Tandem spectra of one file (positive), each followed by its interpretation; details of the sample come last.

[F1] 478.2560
86.0971: 11 [C5H12N+]
158.1176: 12 [C8H16NO2+]
169.1337: 13 [C9H17N2O+]
174.0915: 17 [C11H12NO+]
229.1338: 10 [C14H17N2O+]
239.1756: 16 [C13H23N2O2+]
243.1498: 9 [C15H19N2O+]
275.1393: 14 [C15H19N2O3+]
285.1811: 100 [C14H25N2O4+]
287.1754: 18 [C17H23N2O2+]
289.1549: 11 [C16H21N2O3+]
319.1659: 16 [C17H23N2O4+]
333.1811: 97 [C18H25N2O4+]
478.2557: 17 [C24H36N3O7+ (precursor)]
Annotation: Likely formula C24H35N3O7 ([M+H]+, ion C24H36N3O7+). Likely class: Carboxylic acids and derivatives. A better scan would help confirm this. Elutes at 5.3 min.

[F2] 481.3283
76.0400: 6 [C2H6NO2+]
199.1482: 7 [C15H19+]
209.1325: 13 [C16H17+]
227.1430: 19 [C16H19O+]
235.1482: 14 [C18H19+]
253.1586: 16 [C18H21O+]
307.2419: 6 [C23H31+]
317.2264: 38 [C24H29+]
335.2369: 100 [C24H31O+]
353.2475: 29 [C24H33O2+]
410.2690: 40 [C26H36NO3+]
428.2798: 57 [C26H38NO4+]
446.2903: 90 [C26H40NO5+]
464.3008: 35 [C26H42NO6+]
Annotation: [M+NH4]+ of C26H41NO6; best candidate, uncertain: 7-oxo-glycodeoxycholate, CC(CCC(=O)NCC(=O)O)C1CCC2C3C(=O)CC4CC(O)CCC4(C)C3CC(O)C12C. Likely class: Steroids and steroid derivatives. Elutes at 5.0 min.
Candidates for C26H41NO6 [M+NH4]+, with the chance of each: 7-oxo-glycodeoxycholate, CC(CCC(=O)NCC(=O)O)C1CCC2C3C(=O)CC4CC(O)CCC4(C)C3CC(O)C12C: 61% | other: 39%

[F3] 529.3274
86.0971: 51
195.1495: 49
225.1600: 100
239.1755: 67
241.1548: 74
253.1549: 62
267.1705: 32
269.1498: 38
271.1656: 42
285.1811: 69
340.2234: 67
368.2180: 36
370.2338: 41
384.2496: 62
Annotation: Low-mass fragments fit 86.0971 C5H12N+. Possible markers: 86.0971 (leucine or isoleucine immonium). Elutes at 5.1 min.

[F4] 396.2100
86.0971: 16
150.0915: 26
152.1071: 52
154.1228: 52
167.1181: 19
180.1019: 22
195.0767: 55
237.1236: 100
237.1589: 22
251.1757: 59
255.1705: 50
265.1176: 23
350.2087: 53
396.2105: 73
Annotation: Low-mass fragments fit 167.1181 C9H15N2O+, 154.1228 C9H16NO+, 152.1071 C9H14NO+, 150.0915 C9H12NO+, 86.0971 C5H12N+. Possible markers: 86.0971 (leucine or isoleucine immonium). Elutes at 5.0 min.

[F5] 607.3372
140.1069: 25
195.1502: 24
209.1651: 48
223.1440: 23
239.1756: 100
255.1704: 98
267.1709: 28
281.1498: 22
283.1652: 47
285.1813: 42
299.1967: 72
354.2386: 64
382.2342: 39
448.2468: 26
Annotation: Low-mass fragments fit 140.1069 C8H14NO+. Elutes at 5.3 min.

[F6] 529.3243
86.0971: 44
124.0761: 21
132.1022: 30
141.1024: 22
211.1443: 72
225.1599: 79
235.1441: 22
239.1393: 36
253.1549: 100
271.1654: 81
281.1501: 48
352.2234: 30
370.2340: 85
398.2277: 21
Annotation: Low-mass fragments fit 141.1024 C7H13N2O+, 132.1022 C6H14NO2+, 124.0761 C7H10NO+, 86.0971 C5H12N+. Possible markers: 86.0971 (leucine or isoleucine immonium). Elutes at 5.2 min.

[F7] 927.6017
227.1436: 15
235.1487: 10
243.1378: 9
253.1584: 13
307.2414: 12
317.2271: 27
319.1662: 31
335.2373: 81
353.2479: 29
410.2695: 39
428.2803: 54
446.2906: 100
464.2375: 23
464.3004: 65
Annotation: Not annotated. Elutes at 5.0 min.

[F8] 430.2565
126.0898: 7
144.1020: 9 [C7H14NO2+]
155.1180: 10 [C8H15N2O+]
195.0767: 10 [C9H11N2O3+]
225.1599: 17 [C12H21N2O2+]
227.1391: 7 [C11H19N2O3+]
237.1234: 19 [C12H17N2O3+]
241.1548: 7 [C12H21N2O3+]
271.1653: 100 [C13H23N2O4+]
272.1687: 9
285.1813: 33 [C14H25N2O4+]
289.1547: 9
384.1925: 7
430.2588: 9 [C20H36N3O7+ (precursor)]
Annotation: Likely formula C20H35N3O7 ([M+H]+, ion C20H36N3O7+). Likely class: Carboxylic acids and derivatives. Elutes at 5.3 min.

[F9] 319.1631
86.0972: 10 [C5H12N+]
117.0704: 10 [C9H9+]
130.0502: 6 [C5H8NO3+]
155.0857: 22 [C12H11+]
172.1335: 14 [C9H18NO2+]
173.0600: 25 [C11H9O2+]
173.0963: 10 [C12H13O+]
178.0984: 7 [C11H14O2+•]
206.0953: 6
260.1260: 16 [C13H19NNaO3+]
273.1320: 7
273.1691: 16
278.1342: 6
319.1632: 100 [C15H24N2NaO4+ (precursor)]
Annotation: Best ion formula, uncertain: C15H24N2NaO4+. This ion alone may not settle the call. Elutes at 4.8 min.

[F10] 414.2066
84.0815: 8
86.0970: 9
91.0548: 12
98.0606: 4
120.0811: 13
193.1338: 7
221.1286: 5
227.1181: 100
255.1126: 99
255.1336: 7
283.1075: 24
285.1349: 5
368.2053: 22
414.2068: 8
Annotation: Low-mass fragments fit 120.0811 C8H10N+, 91.0548 C7H7+, 86.0970 C5H12N+, 84.0815 C5H10N+. Elutes at 4.8 min.

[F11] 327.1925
86.0971: 11 [C5H12N+]
140.1071: 17 [C8H14NO+]
150.0915: 14 [C9H12NO+]
152.0708: 14 [C8H10NO2+]
164.1072: 10 [C10H14NO+]
168.1021: 100 [C9H14NO2+]
170.1177: 13 [C9H16NO2+]
178.0864: 29 [C10H12NO2+]
182.1179: 66 [C10H16NO2+]
192.1021: 16 [C11H14NO2+]
196.0971: 48 [C10H14NO3+]
210.1127: 28 [C11H16NO3+]
281.1865: 37 [C15H25N2O3+]
327.1935: 20 [C16H27N2O5+ (precursor)]
Annotation: Likely formula C16H26N2O5 ([M+H]+, ion C16H27N2O5+). Elutes at 5.0 min.

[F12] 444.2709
86.0970: 5 [C5H12N+]
140.1071: 8 [C8H14NO+]
144.1020: 5 [C7H14NO2+]
155.1179: 5 [C8H15N2O+]
158.1177: 5 [C8H16NO2+]
169.1335: 5 [C9H17N2O+]
195.1494: 4 [C11H19N2O+]
211.1806: 4
239.1756: 17 [C13H23N2O2+]
241.1546: 9 [C12H21N2O3+]
255.1703: 5 [C13H23N2O3+]
285.1811: 100 [C14H25N2O4+]
299.1966: 23 [C15H27N2O4+]
444.2716: 9 [C21H38N3O7+ (precursor)]
Annotation: Likely formula C21H37N3O7 ([M+H]+, ion C21H38N3O7+). Likely class: Carboxylic acids and derivatives. Elutes at 5.2 min.

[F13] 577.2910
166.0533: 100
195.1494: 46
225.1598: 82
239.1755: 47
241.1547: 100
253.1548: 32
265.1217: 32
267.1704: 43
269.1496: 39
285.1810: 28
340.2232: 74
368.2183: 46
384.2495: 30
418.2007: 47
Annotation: No annotation. Elutes at 5.2 min.

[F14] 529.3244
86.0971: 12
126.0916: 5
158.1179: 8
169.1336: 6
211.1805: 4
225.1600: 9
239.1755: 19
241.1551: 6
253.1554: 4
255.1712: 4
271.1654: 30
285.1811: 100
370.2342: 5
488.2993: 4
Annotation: Low-mass fragments fit 169.1336 C9H17N2O+, 158.1179 C8H16NO2+, 126.0916 C7H12NO+, 86.0971 C5H12N+. Candidate ion formulas, none certain: C28H46N2NaO6+, score 0.09. Elutes at 5.3 min.

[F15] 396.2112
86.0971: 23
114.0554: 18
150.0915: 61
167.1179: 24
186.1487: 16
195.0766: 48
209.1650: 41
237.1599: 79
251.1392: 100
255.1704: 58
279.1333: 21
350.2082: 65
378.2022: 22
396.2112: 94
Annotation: Low-mass fragments fit 167.1179 C9H15N2O+, 150.0915 C9H12NO+, 114.0554 C5H8NO2+, 86.0971 C5H12N+. Possible markers: 86.0971 (leucine or isoleucine immonium). Elutes at 4.8 min.

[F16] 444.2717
86.0970: 14 [C5H12N+]
132.1021: 7 [C6H14NO2+]
140.1071: 12 [C8H14NO+]
158.1176: 14 [C8H16NO2+]
169.1336: 14 [C9H17N2O+]
195.1494: 8 [C11H19N2O+]
215.1392: 7 [C10H19N2O3+]
239.1755: 15 [C13H23N2O2+]
241.1547: 13 [C12H21N2O3+]
253.1911: 18 [C14H25N2O2+]
255.1706: 8 [C13H23N2O3+]
285.1810: 72 [C14H25N2O4+]
299.1966: 100 [C15H27N2O4+]
444.2708: 11 [C21H38N3O7+ (precursor)]
Annotation: Likely formula C21H37N3O7 ([M+H]+, ion C21H38N3O7+). Likely class: Carboxylic acids and derivatives. Elutes at 5.1 min.

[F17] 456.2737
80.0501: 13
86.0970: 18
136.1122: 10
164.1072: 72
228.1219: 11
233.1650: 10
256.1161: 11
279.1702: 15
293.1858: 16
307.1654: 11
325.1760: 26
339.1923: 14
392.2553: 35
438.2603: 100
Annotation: Low-mass fragments fit 164.1072 C10H14NO+, 136.1122 C9H14N+, 86.0970 C5H12N+, 80.0501 C5H6N+. Possible markers: 86.0970 (leucine or isoleucine immonium). Elutes at 4.8 min.

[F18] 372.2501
86.0970: 5 [C5H12N+]
126.0916: 7 [C7H12NO+]
158.1177: 8 [C8H16NO2+]
169.1337: 12 [C9H17N2O+]
172.0969: 3
195.1494: 3
211.1805: 5 [C12H23N2O+]
213.1599: 4 [C11H21N2O2+]
239.1755: 19 [C13H23N2O2+]
241.1547: 6 [C12H21N2O3+]
285.1810: 100 [C14H25N2O4+]
372.2495: 9 [C18H34N3O5+ (precursor)]
Annotation: Best ion formula, uncertain: C18H34N3O5+. A better scan would help confirm this. Elutes at 5.1 min.

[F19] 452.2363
152.0683: 7 [C6H11NNaO2+]
154.0841: 5 [C6H13NNaO2+]
221.1263: 7 [C10H18N2NaO2+]
235.1418: 6 [C11H20N2NaO2+]
251.1368: 23 [C11H20N2NaO3+]
265.1525: 19 [C12H22N2NaO3+]
291.1320: 7 [C13H20N2NaO4+]
293.1481: 11 [C13H22N2NaO4+]
307.2021: 6 [C17H27N2O3+]
309.1424: 7 [C13H22N2NaO5+]
309.1788: 10 [C14H26N2NaO4+]
353.1690: 8 [C15H26N2NaO6+]
408.2106: 19 [C18H31N3NaO6+]
452.2365: 100 [C20H35N3NaO7+ (precursor)]
Annotation: Likely formula C20H35N3O7 ([M+Na]+, ion C20H35N3NaO7+). Likely class: Carboxylic acids and derivatives. This ion alone may not settle the call. Elutes at 4.9 min.

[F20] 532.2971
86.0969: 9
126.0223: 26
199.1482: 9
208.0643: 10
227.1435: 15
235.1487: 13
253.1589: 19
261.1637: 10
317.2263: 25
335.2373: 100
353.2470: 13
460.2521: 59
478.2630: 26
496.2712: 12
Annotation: Low-mass fragments fit 86.0969 C5H12N+. Elutes at 5.1 min.

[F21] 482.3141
86.0971: 63 [C5H12N+]
209.1326: 14 [C16H17+]
210.0764: 19 [C10H12NO4+]
227.1432: 16 [C16H19O+]
238.0711: 24 [C11H12NO5+]
245.1861: 31
253.1585: 15 [C18H21O+]
317.2267: 27 [C24H29+]
335.2371: 100 [C24H31O+]
339.2277: 22
353.2470: 15 [C24H33O2+]
367.2231: 25
410.2692: 41 [C26H36NO3+]
428.2801: 37 [C26H38NO4+]
Annotation: Likely formula C26H43NO7 ([M+H]+, ion C26H44NO7+). Likely class: Steroids and steroid derivatives. Elutes at 4.8 min.

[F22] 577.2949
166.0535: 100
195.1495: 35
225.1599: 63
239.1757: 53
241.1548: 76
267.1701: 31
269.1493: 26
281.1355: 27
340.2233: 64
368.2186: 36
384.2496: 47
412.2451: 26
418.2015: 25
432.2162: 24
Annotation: Candidate ion formulas, none certain: C30H45N2O7S+, score 0.26. Elutes at 4.8 min.

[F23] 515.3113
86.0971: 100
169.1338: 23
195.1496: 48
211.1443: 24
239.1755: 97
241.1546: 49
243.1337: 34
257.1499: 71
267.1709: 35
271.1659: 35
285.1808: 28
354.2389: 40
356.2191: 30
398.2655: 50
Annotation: Low-mass fragments fit 169.1338 C9H17N2O+, 86.0971 C5H12N+. Possible markers: 86.0971 (leucine or isoleucine immonium). Candidate ion formulas, none certain: C29H43N2O6+, score 0.34. Elutes at 5.2 min.

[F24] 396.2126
86.0971: 13 [C5H12N+]
114.0554: 12 [C5H8NO2+]
136.0759: 13 [C8H10NO+]
195.0767: 71 [C9H11N2O3+]
209.1649: 16 [C12H21N2O+]
219.1131: 16 [C12H15N2O2+]
237.1236: 100 [C12H17N2O3+]
251.1392: 21 [C13H19N2O3+]
251.1771: 19
255.1705: 52 [C13H23N2O3+]
265.1183: 25 [C13H17N2O4+]
350.2082: 66 [C18H28N3O4+]
378.2026: 21 [C19H28N3O5+]
396.2126: 85 [C19H30N3O6+ (precursor)]
Annotation: Likely formula C19H29N3O6 ([M+H]+, ion C19H30N3O6+). A better scan would help confirm this. Elutes at 4.9 min.

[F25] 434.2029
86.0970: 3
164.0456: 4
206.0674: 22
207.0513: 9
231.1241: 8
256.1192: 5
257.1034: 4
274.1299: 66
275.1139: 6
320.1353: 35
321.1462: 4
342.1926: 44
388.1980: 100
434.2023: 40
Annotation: Mass differences fit CH2O2 to 388.1980. Elutes at 4.8 min.

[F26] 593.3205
155.1180: 27 [C8H15N2O+]
182.0815: 21 [C9H12NO3+]
195.1496: 60 [C11H19N2O+]
223.1446: 21 [C12H19N2O2+]
225.1599: 83 [C12H21N2O2+]
239.1756: 60 [C13H23N2O2+]
241.1548: 100 [C12H21N2O3+]
253.1546: 25 [C13H21N2O3+]
267.1706: 36 [C14H23N2O3+]
269.1499: 45 [C13H21N2O4+]
285.1809: 48 [C14H25N2O4+]
340.2234: 77 [C17H30N3O4+]
368.2181: 44 [C18H30N3O5+]
384.2497: 40 [C19H34N3O5+]
Annotation: Best ion formula, uncertain: C29H45N4O9+. A better scan would help confirm this. Elutes at 5.1 min.

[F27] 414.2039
84.0814: 7 [C5H10N+]
86.0970: 9 [C5H12N+]
91.0548: 13 [C7H7+]
98.0605: 4 [C5H8NO+]
120.0811: 12 [C8H10N+]
193.1338: 6 [C11H17N2O+]
221.1287: 5 [C12H17N2O2+]
227.1180: 100 [C14H15N2O+]
255.1126: 99 [C15H15N2O2+]
255.1339: 8 [C12H19N2O4+]
283.1076: 24 [C16H15N2O3+]
285.1344: 4
368.2041: 20
414.2083: 7
Annotation: Best ion formula, uncertain: C22H28N3O5+. Likely class: Carboxylic acids and derivatives. A better scan would help confirm this. Elutes at 4.8 min.

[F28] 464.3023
209.1326: 17 [C16H17+]
227.1430: 22 [C16H19O+]
235.1482: 16 [C18H19+]
253.1587: 17 [C18H21O+]
271.1658: 16
273.1599: 16
275.1389: 14
317.2266: 40 [C24H29+]
319.1654: 100
335.2371: 92 [C24H31O+]
353.2477: 36 [C24H33O2+]
410.2693: 26 [C26H36NO3+]
428.2798: 36 [C26H38NO4+]
446.2900: 28 [C26H40NO5+]
Annotation: Best ion formula, uncertain: C26H42NO6+. Elutes at 5.1 min.

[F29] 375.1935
86.0971: 19 [C5H12N+]
110.0605: 11 [C6H8NO+]
112.0761: 8 [C6H10NO+]
136.0759: 6 [C8H10NO+]
140.0708: 4 [C7H10NO2+]
166.1228: 100 [C10H16NO+]
182.1175: 5 [C10H16NO2+]
194.1179: 11 [C11H16NO2+]
216.1021: 63 [C13H14NO2+]
230.1173: 4 [C14H16NO2+]
262.1075: 8 [C14H16NO4+]
329.1873: 7 [C19H25N2O3+]
357.1856: 4
375.1911: 20 [C20H27N2O5+ (precursor)]
Annotation: Likely formula C20H26N2O5 ([M+H]+, ion C20H27N2O5+). Elutes at 4.8 min.

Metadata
Source: Alteromonas
Instrument: Q Exactive
Extract: PPL SPE, not acidified
Genotype: wild type
Medium: iron-supplemented medium
Project: Altermonas Iron Limiting Media Metabolomic Profling
